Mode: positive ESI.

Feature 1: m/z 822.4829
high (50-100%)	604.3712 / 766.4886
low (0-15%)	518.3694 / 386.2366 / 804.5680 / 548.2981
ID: Ion formula probably C48H69KN3O6+. Another ion of the same compound would help confirm this. RT 857 s.

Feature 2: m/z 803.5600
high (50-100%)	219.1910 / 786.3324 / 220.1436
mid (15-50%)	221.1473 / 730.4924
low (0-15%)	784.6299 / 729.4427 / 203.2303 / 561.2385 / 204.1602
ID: Ion formula probably C48H73N4O6+. The selected precursor is its M+2 isotope peak. RT 856 s.

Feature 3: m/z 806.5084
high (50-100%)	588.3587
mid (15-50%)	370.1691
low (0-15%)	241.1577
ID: Likely formula C48H69N3O6 ([M+Na]+, ion C48H69N3NaO6+). Likely class: Benzene and substituted derivatives. This scan alone may not settle the call. Estimated probability 0.75. RT 855 s.
Ranked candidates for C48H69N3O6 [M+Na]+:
  Irganox 3114, CC(C)(C)c1cc(Cn2c(=O)n(Cc3cc(C(C)(C)C)c(O)c(C(C)(C)C)c3)c(=O)n(Cc3cc(C(C)(C)C)c(O)c(C(C)(C)C)c3)c2=O)cc(C(C)(C)C)c1O, p=0.30
  something else, p=0.70

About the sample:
Mass spectrometer: LTQ Velos ETD
Method: lipidomics LC-MS/MS positive mode
Run type: pooled QC
Dataset: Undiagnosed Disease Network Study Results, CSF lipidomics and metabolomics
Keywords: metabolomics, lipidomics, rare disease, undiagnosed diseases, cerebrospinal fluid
